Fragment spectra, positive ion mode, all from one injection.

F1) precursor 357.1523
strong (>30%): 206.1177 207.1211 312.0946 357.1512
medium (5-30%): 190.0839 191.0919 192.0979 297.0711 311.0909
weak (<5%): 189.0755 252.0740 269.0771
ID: Precursor loses C2H7N to 312.0946. Collision energy 27.5.

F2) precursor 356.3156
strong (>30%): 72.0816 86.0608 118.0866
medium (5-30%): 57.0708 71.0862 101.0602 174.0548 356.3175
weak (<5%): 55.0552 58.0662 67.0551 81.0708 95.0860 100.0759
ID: C21H42NO3+; most likely C21H41NO3 as [M+H]+. No structure assigned. Collision energy 27.5.
Ranked candidates for C21H41NO3 [M+H]+: N-Palmitoyl valine, CCCCCCCCCCCCCCCC(=O)NC(C(=O)O)C(C)C: 30%; 2-(hexadecanoylamino)pentanoic acid, CCCCCCCCCCCCCCCC(=O)NC(CCC)C(=O)O: 4%; not listed: 66%
Peak assignments: 55.0552 C4H7+; 57.0708 C4H9+; 67.0551 C5H7+; 71.0862 C5H11+; 72.0816 C4H10N+; 86.0608 C4H8NO+; 100.0759 C5H10NO+; 101.0602 C5H9O2+; 118.0866 C5H12NO2+; 356.3175 C21H42NO3+ (precursor)

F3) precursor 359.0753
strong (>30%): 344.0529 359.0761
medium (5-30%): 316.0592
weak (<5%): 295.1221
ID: Best ion formula, uncertain: C18H15O8+. Collision energy 27.5.
Peak assignments: 344.0529 C17H12O8+•; 359.0761 C18H15O8+ (precursor)

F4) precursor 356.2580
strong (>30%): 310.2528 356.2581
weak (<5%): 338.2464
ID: C23H34NO2+; most likely C23H33NO2 as [M+H]+. No structure assigned. Collision energy 27.5.
Ranked candidates for C23H33NO2 [M+H]+: CC(C)C1=CC23CCC4C(C)(C(=O)O)CCCC4(C)C2CC1CC3C#N: 28%; not listed: 72%
Peak assignments: 310.2528 C22H32N+ (loss of CH2O2); 356.2581 C23H34NO2+ (precursor)

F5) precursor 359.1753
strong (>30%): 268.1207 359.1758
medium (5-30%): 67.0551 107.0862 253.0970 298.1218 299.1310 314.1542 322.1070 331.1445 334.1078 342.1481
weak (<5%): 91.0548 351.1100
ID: C23H23N2O2+; most likely C23H22N2O2 as [M+H]+. No structure assigned. Collision energy 27.5.
Peak assignments: 67.0551 C5H7+; 91.0548 C7H7+; 107.0862 C8H11+; 253.0970 C15H13N2O2+; 268.1207 C16H16N2O2+•; 298.1218 C21H16NO+ (loss of C2H7NO); 299.1310 C21H17NO+•; 314.1542 C22H20NO+ (loss of CH3NO); 331.1445 C21H19N2O2+ (loss of C2H4); 342.1481 C23H20NO2+ (loss of NH3); 359.1758 C23H23N2O2+ (precursor)

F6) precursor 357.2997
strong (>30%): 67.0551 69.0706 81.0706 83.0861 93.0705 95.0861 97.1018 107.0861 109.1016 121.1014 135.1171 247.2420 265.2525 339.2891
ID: Tentatively the lipid MG 18:1 (C21H40O4, [M+H]+). Collision energy 27.5.
Peak assignments: 67.0551 C5H7+; 69.0706 C5H9+; 81.0706 C6H9+; 83.0861 C6H11+; 93.0705 C7H9+; 95.0861 C7H11+; 97.1018 C7H13+; 107.0861 C8H11+; 109.1016 C8H13+; 121.1014 C9H13+; 135.1171 C10H15+; 247.2420 C18H31+; 265.2525 C18H33O+ (loss of C3H8O3); 339.2891 C21H39O3+ (loss of H2O)

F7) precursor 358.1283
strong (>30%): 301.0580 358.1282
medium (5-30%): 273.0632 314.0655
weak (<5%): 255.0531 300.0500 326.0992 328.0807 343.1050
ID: [M+H]+ of C19H19NO6; a weak lead is CCCCc1cc2c(c(O)c1OC)C(=O)c1[nH]cc(OC)c(=O)c1C2=O or something close to it. Collision energy 27.5.
Ranked candidates for C19H19NO6 [M+H]+: CCCCc1cc2c(c(O)c1OC)C(=O)c1[nH]cc(OC)c(=O)c1C2=O: 35%; C=CCCn1c(=O)c2cc(OC)c(OC)cc2c2cc(C(=O)OC)oc21: 3%; not listed: 62%
Peak assignments: 273.0632 C14H11NO5+•; 301.0580 C15H11NO6+•; 314.0655 C16H12NO6+ (loss of C3H8); 328.0807 C17H14NO6+ (loss of C2H6); 343.1050 C18H17NO6+•; 358.1282 C19H20NO6+ (precursor)

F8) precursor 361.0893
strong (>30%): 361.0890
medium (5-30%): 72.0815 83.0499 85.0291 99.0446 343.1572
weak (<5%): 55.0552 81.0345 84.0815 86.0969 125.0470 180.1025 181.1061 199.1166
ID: By mass alone: 99.0446 C5H7O2+, 86.0969 C5H12N+, 85.0291 C4H5O2+, 84.0815 C5H10N+, 72.0815 C4H10N+. Collision energy 27.5.

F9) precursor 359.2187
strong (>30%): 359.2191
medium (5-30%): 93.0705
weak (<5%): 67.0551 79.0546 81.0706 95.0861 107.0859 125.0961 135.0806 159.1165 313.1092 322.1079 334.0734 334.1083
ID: Best ion formula, uncertain: C20H32NaO4+. Collision energy 27.5.
Peak assignments: 67.0551 C5H7+; 79.0546 C6H7+; 81.0706 C6H9+; 93.0705 C7H9+; 95.0861 C7H11+; 107.0859 C8H11+; 125.0961 C8H13O+; 135.0806 C9H11O+; 159.1165 C12H15+; 359.2191 C20H32NaO4+ (precursor)

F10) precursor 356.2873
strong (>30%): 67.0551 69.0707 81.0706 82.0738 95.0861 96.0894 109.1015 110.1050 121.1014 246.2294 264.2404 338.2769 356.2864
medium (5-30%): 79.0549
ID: Precursor loses H2O to 338.2769. By mass alone: 121.1014 C9H13+, 109.1015 C8H13+, 95.0861 C7H11+, 81.0706 C6H9+, 79.0549 C6H7+. Collision energy 27.5.

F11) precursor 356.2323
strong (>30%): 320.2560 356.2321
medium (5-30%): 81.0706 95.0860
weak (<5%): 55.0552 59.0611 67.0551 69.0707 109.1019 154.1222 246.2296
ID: Precursor loses HCl to 320.2560. By mass alone: 95.0860 C7H11+, 81.0706 C6H9+. Collision energy 27.5.

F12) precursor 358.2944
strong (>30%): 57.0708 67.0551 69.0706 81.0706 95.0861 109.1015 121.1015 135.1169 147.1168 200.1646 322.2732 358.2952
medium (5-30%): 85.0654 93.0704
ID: Best ion formula, uncertain: C20H40NO4+. Collision energy 27.5.
Peak assignments: 57.0708 C4H9+; 67.0551 C5H7+; 69.0706 C5H9+; 81.0706 C6H9+; 85.0654 C5H9O+; 93.0704 C7H9+; 95.0861 C7H11+; 109.1015 C8H13+; 121.1015 C9H13+; 135.1169 C10H15+; 147.1168 C11H15+; 200.1646 C11H22NO2+; 322.2732 C20H36NO2+ (loss of 2 H2O); 358.2952 C20H40NO4+ (precursor)

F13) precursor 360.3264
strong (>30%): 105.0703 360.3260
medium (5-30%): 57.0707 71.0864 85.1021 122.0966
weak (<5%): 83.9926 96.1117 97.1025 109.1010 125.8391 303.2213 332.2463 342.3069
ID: Tentative formulas, best first: C24H42NO+ 0.70. Top candidate: [M+H]+ of C24H41NO. If C24H42NO+: main product ions: 122.0966 C8H12N+, 105.0703 C8H9+, 85.1021 C6H13+, 71.0864 C5H11+, 57.0707 C4H9+. Collision energy 27.5.

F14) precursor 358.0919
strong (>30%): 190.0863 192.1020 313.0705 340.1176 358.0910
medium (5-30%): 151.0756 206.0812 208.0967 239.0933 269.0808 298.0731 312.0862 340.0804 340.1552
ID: Precursor loses CH3NO to 313.0705, CH2O2 to 312.0862. Collision energy 27.5.

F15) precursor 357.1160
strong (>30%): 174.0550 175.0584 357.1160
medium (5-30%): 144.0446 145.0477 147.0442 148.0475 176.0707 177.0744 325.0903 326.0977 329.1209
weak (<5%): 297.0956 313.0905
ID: Precursor loses CH4O to 325.0903. Collision energy 27.5.

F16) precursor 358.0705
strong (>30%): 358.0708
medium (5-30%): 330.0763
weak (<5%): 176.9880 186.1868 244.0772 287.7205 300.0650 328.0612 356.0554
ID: Precursor loses CO to 330.0763, CH2O to 328.0612. Tentative formulas, best first: C13H16N3O7S+ 0.60; C21H12NO5+ 0.35. Top candidate: [M+H]+ of C13H15N3O7S. If C13H16N3O7S+: main product ions: 330.0763 C12H16N3O6S+, 328.0612 C12H14N3O6S+, 300.0650 C11H14N3O5S+. Collision energy 27.5.

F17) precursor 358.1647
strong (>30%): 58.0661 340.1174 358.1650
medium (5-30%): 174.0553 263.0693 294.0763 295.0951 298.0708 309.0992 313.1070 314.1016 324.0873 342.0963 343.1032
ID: Best ion formula, uncertain: C20H24NO5+. Collision energy 27.5.

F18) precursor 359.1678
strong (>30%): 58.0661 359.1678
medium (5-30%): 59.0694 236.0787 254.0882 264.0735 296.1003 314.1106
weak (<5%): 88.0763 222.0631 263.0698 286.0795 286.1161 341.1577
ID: Precursor loses C2H7N to 314.1106. By mass alone: 88.0763 C4H10NO+. Collision energy 27.5.

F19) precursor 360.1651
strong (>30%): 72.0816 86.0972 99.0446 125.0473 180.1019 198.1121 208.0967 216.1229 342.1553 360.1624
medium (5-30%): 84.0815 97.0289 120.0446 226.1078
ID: C16H26NO8+; most likely C16H25NO8 as [M+H]+. No structure assigned. Collision energy 27.5.
Peak assignments: 72.0816 C4H10N+; 84.0815 C5H10N+; 86.0972 C5H12N+; 97.0289 C5H5O2+; 99.0446 C5H7O2+; 120.0446 C7H6NO+; 125.0473 C6H7NO2+•; 180.1019 C10H14NO2+; 198.1121 C10H16NO3+; 208.0967 C11H14NO3+; 216.1229 C10H18NO4+; 226.1078 C11H16NO4+; 342.1553 C16H24NO7+ (loss of H2O); 360.1624 C16H26NO8+ (precursor)

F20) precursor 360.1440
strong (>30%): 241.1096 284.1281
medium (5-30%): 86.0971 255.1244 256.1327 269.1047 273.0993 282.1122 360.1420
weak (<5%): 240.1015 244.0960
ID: C19H22NO6+; most likely C19H21NO6 as [M+H]+. No structure assigned. Collision energy 27.5.
Peak assignments: 86.0971 C5H12N+; 240.1015 C15H14NO2+; 241.1096 C15H15NO2+•; 244.0960 C14H14NO3+; 256.1327 C16H18NO2+; 269.1047 C16H15NO3+•; 273.0993 C15H15NO4+•; 282.1122 C17H16NO3+ (loss of C2H6O3); 284.1281 C17H18NO3+ (loss of C2H4O3); 360.1420 C19H22NO6+ (precursor)

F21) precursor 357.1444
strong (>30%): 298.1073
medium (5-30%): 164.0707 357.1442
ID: C19H21N2O5+; most likely C19H20N2O5 as [M+H]+. No structure assigned. Collision energy 27.5.
Peak assignments: 164.0707 C9H10NO2+; 298.1073 C17H16NO4+ (loss of C2H5NO); 357.1442 C19H21N2O5+ (precursor)

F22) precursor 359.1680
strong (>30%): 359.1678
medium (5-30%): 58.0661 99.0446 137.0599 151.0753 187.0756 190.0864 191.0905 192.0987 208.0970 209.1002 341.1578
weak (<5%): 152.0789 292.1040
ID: Precursor loses H2O to 341.1578. By mass alone: 99.0446 C5H7O2+. Collision energy 27.5.

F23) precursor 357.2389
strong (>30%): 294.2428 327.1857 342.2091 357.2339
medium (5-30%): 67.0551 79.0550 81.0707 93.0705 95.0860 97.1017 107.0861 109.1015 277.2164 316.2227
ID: By mass alone: 109.1015 C8H13+, 107.0861 C8H11+, 97.1017 C7H13+, 95.0860 C7H11+, 93.0705 C7H9+, 79.0550 C6H7+. Collision energy 27.5.

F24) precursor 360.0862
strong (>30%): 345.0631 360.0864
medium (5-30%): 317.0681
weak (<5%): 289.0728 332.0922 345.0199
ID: Best ion formula, uncertain: C21H14NO5+. Collision energy 27.5.
Peak assignments: 317.0681 C19H11NO4+•; 332.0922 C20H14NO4+ (loss of CO); 345.0631 C20H11NO5+•; 360.0864 C21H14NO5+ (precursor)

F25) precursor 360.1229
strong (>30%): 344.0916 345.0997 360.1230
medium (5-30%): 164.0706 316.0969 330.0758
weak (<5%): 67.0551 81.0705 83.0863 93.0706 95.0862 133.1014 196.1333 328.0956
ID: Best ion formula, uncertain: C22H18NO4+. Collision energy 27.5.
Ranked candidates for C22H18NO4 [M]+: COc1ccc2c(c[n+]3c4c2ccc2c5c(cc(c24)CC3)OCO5)c1OC: 14%; not listed: 86%
Peak assignments: 81.0705 C6H9+; 164.0706 C9H10NO2+; 316.0969 C20H14NO3+ (loss of C2H4O); 330.0758 C20H12NO4+ (loss of C2H6); 344.0916 C21H14NO4+ (loss of CH4); 345.0997 C21H15NO4+•; 360.1230 C22H18NO4+ (precursor)

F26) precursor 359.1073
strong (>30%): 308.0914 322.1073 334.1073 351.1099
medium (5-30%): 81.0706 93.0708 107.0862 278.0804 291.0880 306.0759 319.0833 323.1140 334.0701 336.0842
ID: By mass alone: 107.0862 C8H11+, 81.0706 C6H9+. Collision energy 27.5.

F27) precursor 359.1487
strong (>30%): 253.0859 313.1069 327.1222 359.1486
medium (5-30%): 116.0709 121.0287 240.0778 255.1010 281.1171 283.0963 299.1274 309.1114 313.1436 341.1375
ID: Precursor loses CH4O to 327.1222, CH2O2 to 313.1436, C2H6O to 313.1069, C2H4O2 to 299.1274. By mass alone: 116.0709 C5H10NO2+. Collision energy 27.5.

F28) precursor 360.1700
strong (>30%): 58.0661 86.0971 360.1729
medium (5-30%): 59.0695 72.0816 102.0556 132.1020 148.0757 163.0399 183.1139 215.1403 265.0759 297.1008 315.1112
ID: By mass alone: 132.1020 C6H14NO2+, 102.0556 C4H8NO2+, 86.0971 C5H12N+. Commonly read as 86.0971 (leucine or isoleucine immonium), though other structures fit. Collision energy 27.5.

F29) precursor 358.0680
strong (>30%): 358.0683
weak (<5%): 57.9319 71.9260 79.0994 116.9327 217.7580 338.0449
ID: Reads as inorganic or metal-containing ion. Collision energy 27.5.

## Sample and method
Source given for the study: Coptis chinensis
MS platform: Q Exactive
Data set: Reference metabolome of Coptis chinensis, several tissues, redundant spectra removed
